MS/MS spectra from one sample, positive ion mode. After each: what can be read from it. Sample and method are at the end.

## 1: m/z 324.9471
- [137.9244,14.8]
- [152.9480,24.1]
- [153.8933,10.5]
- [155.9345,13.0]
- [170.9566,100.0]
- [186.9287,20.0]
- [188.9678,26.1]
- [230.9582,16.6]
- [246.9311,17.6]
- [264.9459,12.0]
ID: Likely inorganic or metal-containing ion. (p = 0.80). RT 7.0 min.

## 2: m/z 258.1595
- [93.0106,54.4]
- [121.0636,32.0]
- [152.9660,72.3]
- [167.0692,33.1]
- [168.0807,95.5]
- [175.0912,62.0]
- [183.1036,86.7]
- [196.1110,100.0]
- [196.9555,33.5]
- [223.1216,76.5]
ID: Losses from the precursor: H2O + NH3 to 223.1216. No formula scored well. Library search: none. RT 7.0 min.

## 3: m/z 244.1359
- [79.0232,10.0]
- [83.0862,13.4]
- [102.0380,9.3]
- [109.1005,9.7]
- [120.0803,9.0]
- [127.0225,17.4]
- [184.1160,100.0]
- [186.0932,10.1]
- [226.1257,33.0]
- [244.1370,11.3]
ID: Best ion formula, uncertain: C12H22NO2S+. (p = 0.76). RT 7.1 min.
Peak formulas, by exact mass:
  m/z 83.0862 C6H11+
  m/z 102.0380 C4H8NS+
  m/z 109.1005 C8H13+
  m/z 120.0803 C8H10N+
  m/z 184.1160 C10H18NS+ (loss of C2H4O2)
  m/z 226.1257 C12H20NOS+ (loss of H2O)
  m/z 244.1370 C12H22NO2S+ (precursor)

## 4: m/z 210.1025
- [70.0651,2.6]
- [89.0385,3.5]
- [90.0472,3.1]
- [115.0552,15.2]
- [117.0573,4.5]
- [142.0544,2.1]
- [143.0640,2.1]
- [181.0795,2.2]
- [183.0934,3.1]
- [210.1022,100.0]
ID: Ion formula C13H12N3+; adduct and structure open. A better scan would help confirm this. RT 7.4 min.

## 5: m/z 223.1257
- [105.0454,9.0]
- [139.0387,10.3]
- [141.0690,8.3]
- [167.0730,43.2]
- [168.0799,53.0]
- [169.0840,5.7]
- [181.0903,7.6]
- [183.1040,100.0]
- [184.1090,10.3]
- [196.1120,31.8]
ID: Small ions: 105.0454 C6H5N2+. No formula scored well. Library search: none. RT 7.4 min.

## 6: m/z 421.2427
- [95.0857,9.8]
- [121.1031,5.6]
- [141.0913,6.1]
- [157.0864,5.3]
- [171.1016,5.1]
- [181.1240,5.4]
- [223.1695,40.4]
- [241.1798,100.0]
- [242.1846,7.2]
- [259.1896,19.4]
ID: Ion C20H37O9+, likely [M+H]+ of C20H36O9; structure open. (p = 0.74). RT 7.4 min.
Peak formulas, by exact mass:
  m/z 95.0857 C7H11+
  m/z 141.0913 C8H13O2+
  m/z 157.0864 C8H13O3+
  m/z 171.1016 C9H15O3+
  m/z 223.1695 C14H23O2+
  m/z 241.1798 C14H25O3+
  m/z 259.1896 C14H27O4+

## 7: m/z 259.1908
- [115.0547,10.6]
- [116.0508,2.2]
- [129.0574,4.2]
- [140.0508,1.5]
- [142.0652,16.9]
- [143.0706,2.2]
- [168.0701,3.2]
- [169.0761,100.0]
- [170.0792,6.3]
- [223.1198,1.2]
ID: Small ions: 142.0652 C10H8N+. No formula scored well. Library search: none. RT 7.5 min.

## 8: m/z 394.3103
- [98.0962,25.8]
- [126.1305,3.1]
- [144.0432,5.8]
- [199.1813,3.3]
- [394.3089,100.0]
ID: Best ion formula, uncertain: C27H40NO+. (p = 0.83). RT 7.5 min.
Peak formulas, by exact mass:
  m/z 98.0962 C6H12N+
  m/z 394.3089 C27H40NO+ (precursor)

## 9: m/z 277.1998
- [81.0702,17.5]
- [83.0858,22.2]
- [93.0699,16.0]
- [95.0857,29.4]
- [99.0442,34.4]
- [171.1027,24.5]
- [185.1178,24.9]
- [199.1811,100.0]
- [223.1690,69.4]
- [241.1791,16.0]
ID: Losses from the precursor: 2 H2O to 241.1791, 3 H2O to 223.1690. Small ions: 95.0857 C7H11+, 93.0699 C7H9+, 83.0858 C6H11+, 81.0702 C6H9+. No formula scored well. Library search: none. RT 7.5 min.

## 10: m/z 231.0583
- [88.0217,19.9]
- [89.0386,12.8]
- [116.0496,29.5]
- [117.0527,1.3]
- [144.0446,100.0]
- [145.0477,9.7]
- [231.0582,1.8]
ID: [M+H]+ of C12H10N2OS; best candidate, uncertain: 3-(4,5-dihydro-1,3-thiazole-2-carbonyl)-1H-indole, O=C(C1=NCCS1)c1c[nH]c2ccccc12. (p = 0.56). RT 7.5 min.
Peak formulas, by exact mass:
  m/z 88.0217 C3H6NS+
  m/z 89.0386 C7H5+
  m/z 116.0496 C8H6N+
  m/z 144.0446 C9H6NO+ (loss of C3H5NS)
  m/z 231.0582 C12H11N2OS+ (precursor)
Candidates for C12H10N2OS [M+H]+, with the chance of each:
  3-(4,5-dihydro-1,3-thiazole-2-carbonyl)-1H-indole, O=C(C1=NCCS1)c1c[nH]c2ccccc12 0.56
  none of these 0.44

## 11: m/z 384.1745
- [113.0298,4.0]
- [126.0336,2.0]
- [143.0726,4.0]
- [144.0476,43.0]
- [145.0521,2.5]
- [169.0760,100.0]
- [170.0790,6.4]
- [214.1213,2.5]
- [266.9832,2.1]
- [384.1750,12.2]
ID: Best ion formula, uncertain: C21H26N3O2S+. (p = 0.68). RT 7.5 min.
Peak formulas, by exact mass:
  m/z 144.0476 C6H10NOS+
  m/z 169.0760 C11H9N2+
  m/z 384.1750 C21H26N3O2S+ (precursor)

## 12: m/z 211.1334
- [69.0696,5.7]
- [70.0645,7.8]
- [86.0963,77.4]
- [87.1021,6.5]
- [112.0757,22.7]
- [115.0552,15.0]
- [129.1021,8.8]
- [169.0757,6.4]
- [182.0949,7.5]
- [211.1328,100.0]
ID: Small ions: 86.0963 C5H12N+, 69.0696 C5H9+. Possible markers: 86.0963 (leucine or isoleucine immonium). No formula scored well. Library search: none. RT 7.6 min.

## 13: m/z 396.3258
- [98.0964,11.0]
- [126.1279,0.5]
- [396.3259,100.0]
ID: Ion C27H42NO+, likely [M+H]+ of C27H41NO; structure open. (p = 0.87). RT 7.6 min.
Peak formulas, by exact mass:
  m/z 98.0964 C6H12N+
  m/z 126.1279 C8H16N+
  m/z 396.3259 C27H42NO+ (precursor)
Candidates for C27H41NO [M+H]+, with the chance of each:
  CC1CCC2C(C)C3C(CC4C5CCC6CC=CC(=O)C6(C)C5CCC43C)N2C1 0.10
  CC1CCC2C(C)C3=C(CC4C5CCC6CC(=O)CCC6(C)C5CCC34C)N2C1 0.09
  CC1CCC(C(C)C2(C)CCC3C2=CCC2C3CC=C3C=C(O)CCC32C)NC1 0.07
  none of these 0.74

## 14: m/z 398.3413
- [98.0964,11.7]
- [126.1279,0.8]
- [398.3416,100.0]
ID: [M+H]+ of C27H43NO; best candidate, uncertain: Solanidine, CC1CCC2C(C)C3C(CC4C5CC=C6CC(O)CCC6(C)C5CCC43C)N2C1. (p = 0.56). RT 7.6 min.
Peak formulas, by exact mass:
  m/z 98.0964 C6H12N+
  m/z 126.1279 C8H16N+
  m/z 398.3416 C27H44NO+ (precursor)
Candidates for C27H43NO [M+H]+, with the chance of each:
  Solanidine, CC1CCC2C(C)C3C(CC4C5CC=C6CC(O)CCC6(C)C5CCC43C)N2C1 0.56
  CC1=C2CC3C(CC=C4CC(O)CCC43C)C2CCC1C(C)C1CCC(C)CN1 0.05
  none of these 0.39

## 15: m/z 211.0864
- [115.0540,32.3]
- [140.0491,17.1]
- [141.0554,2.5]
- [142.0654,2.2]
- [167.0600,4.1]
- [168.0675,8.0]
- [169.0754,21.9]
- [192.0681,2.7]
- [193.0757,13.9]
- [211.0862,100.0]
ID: [M+H]+ of C13H10N2O; a weak lead is 1-acetyl beta carboline, CC(=O)c1nccc2c1[nH]c1ccccc12 or something close to it. (p = 0.58). RT 7.7 min.
Peak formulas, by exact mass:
  m/z 115.0540 C9H7+ (loss of C4H4N2O)
  m/z 140.0491 C10H6N+ (loss of C3H5NO)
  m/z 142.0654 C10H8N+ (loss of C3H3NO)
  m/z 167.0600 C11H7N2+ (loss of C2H4O)
  m/z 168.0675 C11H8N2+•
  m/z 169.0754 C11H9N2+ (loss of C2H2O)
  m/z 193.0757 C13H9N2+ (loss of H2O)
  m/z 211.0862 C13H11N2O+ (precursor)
Candidates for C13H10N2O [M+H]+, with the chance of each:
  1-acetyl beta carboline, CC(=O)c1nccc2c1[nH]c1ccccc12 0.48
  1-(1H-perimidin-2-yl)ethanone, CC(=O)C1=Nc2cccc3cccc(c23)N1 0.06
  1-(9H-pyrido[3,4-b]indol-4-yl)ethanone, CC(=O)c1cncc2[nH]c3ccccc3c12 0.03
  none of these 0.43

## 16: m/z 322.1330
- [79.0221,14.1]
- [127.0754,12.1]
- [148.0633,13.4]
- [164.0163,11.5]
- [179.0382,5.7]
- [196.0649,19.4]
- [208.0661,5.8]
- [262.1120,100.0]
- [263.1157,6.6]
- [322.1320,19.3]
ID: Ion C14H20N5O2S+, likely [M+H]+ of C14H19N5O2S; structure open. (p = 0.86). RT 7.8 min.
Peak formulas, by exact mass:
  m/z 79.0221 C2H7OS+
  m/z 127.0754 C7H11O2+
  m/z 148.0633 C8H8N2O+•
  m/z 164.0163 C8H6NOS+
  m/z 179.0382 C7H7N4S+
  m/z 196.0649 C7H10N5S+
  m/z 262.1120 C12H16N5S+ (loss of C2H4O2)
  m/z 322.1320 C14H20N5O2S+ (precursor)

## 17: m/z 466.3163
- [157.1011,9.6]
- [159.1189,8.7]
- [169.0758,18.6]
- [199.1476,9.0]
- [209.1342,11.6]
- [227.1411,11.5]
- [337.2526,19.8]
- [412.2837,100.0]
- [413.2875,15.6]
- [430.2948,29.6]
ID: [M+H]+ of C26H43NO6, probably glycocholic acid, CC(CCC(=O)NCC(=O)O)C1CCC2C3C(O)CC4CC(O)CCC4(C)C3CC(O)C12C. Likely class: Steroids and steroid derivatives. (p = 0.87). RT 7.8 min.
Peak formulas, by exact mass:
  m/z 157.1011 C12H13+
  m/z 199.1476 C15H19+
  m/z 337.2526 C24H33O+
  m/z 412.2837 C26H38NO3+ (loss of 3 H2O)
  m/z 430.2948 C26H40NO4+ (loss of 2 H2O)
Candidates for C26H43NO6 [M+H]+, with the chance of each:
  glycocholic acid, CC(CCC(=O)NCC(=O)O)C1CCC2C3C(O)CC4CC(O)CCC4(C)C3CC(O)C12C 0.87
  none of these 0.13

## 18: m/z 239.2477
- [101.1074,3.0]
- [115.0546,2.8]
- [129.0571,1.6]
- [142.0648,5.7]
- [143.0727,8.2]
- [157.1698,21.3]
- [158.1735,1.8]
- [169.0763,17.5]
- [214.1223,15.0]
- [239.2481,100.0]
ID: Best ion formula, uncertain: C15H31N2+. The call may need more than this one scan. RT 7.8 min.

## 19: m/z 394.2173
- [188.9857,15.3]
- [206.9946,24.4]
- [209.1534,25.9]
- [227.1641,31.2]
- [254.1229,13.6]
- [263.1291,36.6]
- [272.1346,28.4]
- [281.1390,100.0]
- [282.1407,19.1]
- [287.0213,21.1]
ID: No formula scored well. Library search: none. RT 7.8 min.

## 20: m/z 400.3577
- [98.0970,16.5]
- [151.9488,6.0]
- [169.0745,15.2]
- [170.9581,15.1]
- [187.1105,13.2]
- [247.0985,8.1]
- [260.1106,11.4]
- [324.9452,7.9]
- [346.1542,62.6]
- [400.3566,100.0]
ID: Small ions: 98.0970 C6H12N+. No formula scored well. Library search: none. RT 7.9 min.

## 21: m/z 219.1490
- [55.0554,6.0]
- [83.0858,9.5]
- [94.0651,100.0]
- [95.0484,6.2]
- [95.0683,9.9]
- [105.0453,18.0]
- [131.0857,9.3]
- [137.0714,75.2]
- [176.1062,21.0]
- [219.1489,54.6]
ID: [M+H]+ of C13H18N2O, probably 1-cyclohexyl-3-phenylurea, O=C(Nc1ccccc1)NC1CCCCC1. Likely class: Benzene and substituted derivatives. (p = 0.73). RT 7.9 min.
Peak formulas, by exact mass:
  m/z 83.0858 C6H11+
  m/z 94.0651 C6H8N+
  m/z 95.0484 C6H7O+
  m/z 105.0453 C6H5N2+
  m/z 131.0857 C10H11+ (loss of C3H8N2O)
  m/z 137.0714 C7H9N2O+ (loss of C6H10)
  m/z 176.1062 C11H14NO+ (loss of C2H5N)
  m/z 219.1489 C13H19N2O+ (precursor)
Candidates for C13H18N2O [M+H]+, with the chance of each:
  1-cyclohexyl-3-phenylurea, O=C(Nc1ccccc1)NC1CCCCC1 0.73
  none of these 0.27

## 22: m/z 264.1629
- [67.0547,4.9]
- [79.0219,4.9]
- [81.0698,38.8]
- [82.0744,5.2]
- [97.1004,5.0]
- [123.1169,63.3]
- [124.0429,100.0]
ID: Ion C12H26NO3S+, likely [M+H]+ of C12H25NO3S; structure open. (p = 0.85). RT 7.9 min.
Peak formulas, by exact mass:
  m/z 67.0547 C5H7+
  m/z 79.0219 C2H7OS+
  m/z 81.0698 C6H9+
  m/z 97.1004 C7H13+
  m/z 123.1169 C9H15+
  m/z 124.0429 C3H10NO2S+

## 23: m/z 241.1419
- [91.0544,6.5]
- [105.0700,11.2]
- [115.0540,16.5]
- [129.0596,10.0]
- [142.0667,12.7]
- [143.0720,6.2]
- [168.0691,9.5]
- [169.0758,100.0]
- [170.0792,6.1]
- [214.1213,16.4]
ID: Small ions: 105.0700 C8H9+, 91.0544 C7H7+. No formula scored well. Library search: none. RT 8.0 min.

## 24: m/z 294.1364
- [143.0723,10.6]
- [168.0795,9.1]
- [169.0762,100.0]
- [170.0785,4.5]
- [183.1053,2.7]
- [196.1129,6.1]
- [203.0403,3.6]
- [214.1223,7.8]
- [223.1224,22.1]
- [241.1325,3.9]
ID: Ranked ion formulas (unconfirmed): C14H21N3O2P+, score 0.21. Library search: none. RT 8.1 min.

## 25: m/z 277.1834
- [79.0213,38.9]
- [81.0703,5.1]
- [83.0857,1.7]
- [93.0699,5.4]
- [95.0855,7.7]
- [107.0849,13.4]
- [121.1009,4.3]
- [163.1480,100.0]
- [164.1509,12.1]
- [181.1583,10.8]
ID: Ranked ion formulas (unconfirmed): C14H29O3S+, score 0.48. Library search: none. RT 8.1 min.

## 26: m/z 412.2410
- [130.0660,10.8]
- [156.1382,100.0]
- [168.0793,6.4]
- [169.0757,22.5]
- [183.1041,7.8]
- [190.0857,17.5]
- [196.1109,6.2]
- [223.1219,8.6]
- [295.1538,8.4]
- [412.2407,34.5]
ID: Small ions: 156.1382 C9H18NO+. No formula scored well. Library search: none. RT 8.2 min.

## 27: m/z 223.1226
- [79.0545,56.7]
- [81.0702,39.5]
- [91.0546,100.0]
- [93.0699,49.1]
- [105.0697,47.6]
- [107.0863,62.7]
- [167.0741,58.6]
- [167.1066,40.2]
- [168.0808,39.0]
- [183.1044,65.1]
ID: Best ion formula, uncertain: C15H15N2+. The call may need more than this one scan. (p = 0.68). RT 8.2 min.
Peak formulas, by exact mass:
  m/z 79.0545 C6H7+
  m/z 81.0702 C6H9+
  m/z 91.0546 C7H7+
  m/z 93.0699 C7H9+
  m/z 105.0697 C8H9+
  m/z 107.0863 C8H11+
  m/z 168.0808 C12H10N+ (loss of C3H5N)
  m/z 183.1044 C13H13N+•

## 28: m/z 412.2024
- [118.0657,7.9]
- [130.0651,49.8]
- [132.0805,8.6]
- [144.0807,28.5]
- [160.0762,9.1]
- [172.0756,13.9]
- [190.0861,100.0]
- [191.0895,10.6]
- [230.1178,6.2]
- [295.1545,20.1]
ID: Best ion formula, uncertain: C23H27FN3O3+. (p = 0.58). RT 8.3 min.
Peak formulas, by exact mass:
  m/z 130.0651 C9H8N+
  m/z 132.0805 C9H10N+
  m/z 144.0807 C10H10N+
  m/z 172.0756 C11H10NO+
  m/z 190.0861 C11H12NO2+
Candidates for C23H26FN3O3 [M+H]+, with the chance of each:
  CC(=O)c1ccc(N2CCN(C(=O)c3ccccc3N3CCOCC3)CC2)c(F)c1 0.14
  none of these 0.86

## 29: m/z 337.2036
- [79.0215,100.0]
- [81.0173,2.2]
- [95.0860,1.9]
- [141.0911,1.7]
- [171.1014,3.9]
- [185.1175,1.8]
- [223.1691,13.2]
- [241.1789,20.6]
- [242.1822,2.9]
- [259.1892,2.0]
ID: Ranked ion formulas (unconfirmed): C16H33O5S+, score 0.13. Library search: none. RT 8.3 min.

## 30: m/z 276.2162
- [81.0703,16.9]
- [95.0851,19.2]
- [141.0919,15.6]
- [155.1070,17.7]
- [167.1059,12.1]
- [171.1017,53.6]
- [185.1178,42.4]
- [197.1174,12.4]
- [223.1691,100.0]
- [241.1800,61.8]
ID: Best ion formula, uncertain: C14H30NO4+. (p = 0.57). RT 8.3 min.
Peak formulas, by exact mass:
  m/z 81.0703 C6H9+
  m/z 95.0851 C7H11+
  m/z 141.0919 C8H13O2+
  m/z 223.1691 C14H23O2+ (loss of 2 H2O + NH3)
  m/z 241.1800 C14H25O3+ (loss of H2O + NH3)

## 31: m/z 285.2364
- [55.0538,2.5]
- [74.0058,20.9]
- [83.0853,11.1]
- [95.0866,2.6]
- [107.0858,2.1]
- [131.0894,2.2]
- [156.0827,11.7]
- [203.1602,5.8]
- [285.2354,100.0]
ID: Ion C16H33N2S+, likely [M+H]+ of C16H32N2S; structure open. (p = 0.71). RT 8.4 min.
Peak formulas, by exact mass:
  m/z 55.0538 C4H7+
  m/z 74.0058 C2H4NS+
  m/z 83.0853 C6H11+
  m/z 107.0858 C8H11+
  m/z 131.0894 C7H15S+
  m/z 285.2354 C16H33N2S+ (precursor)
Candidates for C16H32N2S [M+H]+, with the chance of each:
  CCCCCCCCNC(=S)N(C)C1CCCCC1 (in silico) 0.10
  CC(C)CN(CC(C)C)C(=S)N(C)C1CCCCC1 (in silico) 0.03
  none of these 0.87

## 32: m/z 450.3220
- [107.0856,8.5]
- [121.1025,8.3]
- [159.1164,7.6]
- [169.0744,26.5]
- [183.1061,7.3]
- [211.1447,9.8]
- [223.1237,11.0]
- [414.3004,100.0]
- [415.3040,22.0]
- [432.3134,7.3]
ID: Ion C26H44NO5+, likely [M+H]+ of C26H43NO5; structure open. (p = 0.94). RT 8.4 min.
Peak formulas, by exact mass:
  m/z 107.0856 C8H11+
  m/z 159.1164 C12H15+
  m/z 414.3004 C26H40NO3+ (loss of 2 H2O)
Candidates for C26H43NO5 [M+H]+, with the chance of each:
  glycodeoxycholic acid, CC(CCC(=O)NCC(=O)O)C1CCC2C3CCC4CC(O)CCC4(C)C3CC(O)C12C 0.30
  Glycohyodeoxycholic acid, CC(CCC(=O)NCC(=O)O)C1CCC2C3CC(O)C4CC(O)CCC4(C)C3CCC12C 0.08
  none of these 0.62

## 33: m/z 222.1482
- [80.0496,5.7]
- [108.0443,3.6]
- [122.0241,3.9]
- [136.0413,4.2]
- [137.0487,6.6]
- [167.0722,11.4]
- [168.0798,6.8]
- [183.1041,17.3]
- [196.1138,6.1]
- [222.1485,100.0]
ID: Small ions: 108.0443 C6H6NO+, 80.0496 C5H6N+. No formula scored well. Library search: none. RT 8.4 min.

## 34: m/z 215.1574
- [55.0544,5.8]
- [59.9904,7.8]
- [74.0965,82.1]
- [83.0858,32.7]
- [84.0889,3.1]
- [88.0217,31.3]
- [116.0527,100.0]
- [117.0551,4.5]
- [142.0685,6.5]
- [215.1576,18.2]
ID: [M+H]+ of C11H22N2S, probably 3-cyclohexyl-1,1-diethylthiourea, CCN(CC)C(=S)NC1CCCCC1. Likely class: Thioureas. (p = 0.76). RT 8.4 min.
Peak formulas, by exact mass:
  m/z 55.0544 C4H7+
  m/z 59.9904 CH2NS+
  m/z 74.0965 C4H12N+ from *N(CC)CC
  m/z 83.0858 C6H11+ from *C1CCCCC1
  m/z 88.0217 C3H6NS+
  m/z 116.0527 C5H10NS+ from *C(=S)N(CC)CC
  m/z 142.0685 C7H12NS+ from *C(=S)NC1CCCCC1
  m/z 215.1576 C11H23N2S+ (precursor)
Candidates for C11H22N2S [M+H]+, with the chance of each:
  3-cyclohexyl-1,1-diethylthiourea, CCN(CC)C(=S)NC1CCCCC1 0.76
  none of these 0.24

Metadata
Sample origin: Streptomyces coelicolor
MS platform: ESI-qQTOF Impact II
Study design: Streptomyces sp. BRA-346 produces epoxyketone peptide proteasome inhibitors at low yield. The epn/tmc gene cluster was cloned into the host Streptomyces coelicolor M1146, and extracts of the wild type, the recombinant and the host were compared by LC-MS/MS molecular networking.
Preparation in this study: Ethyl acetate extraction of 100 ml cultures, resuspended in DMSO; UPLC BEH C18 with water/acetonitrile gradient, Bruker Impact II qTOF, positive mode, data-dependent MS/MS.
Sample metadata: medium: A1 medium; method: positive mode LC-MS/MS; strain: M1146; genotype: host without cluster; extract: ethyl acetate crude extract
Data set: Streptomyces sp. BRA-346 HeterologousExpression
Tags: Marine Bacteria, Heterologous Expression, Epoxyketone peptides, Proteasome inhibitors, Metabolomics, NP3_MS_Workflow
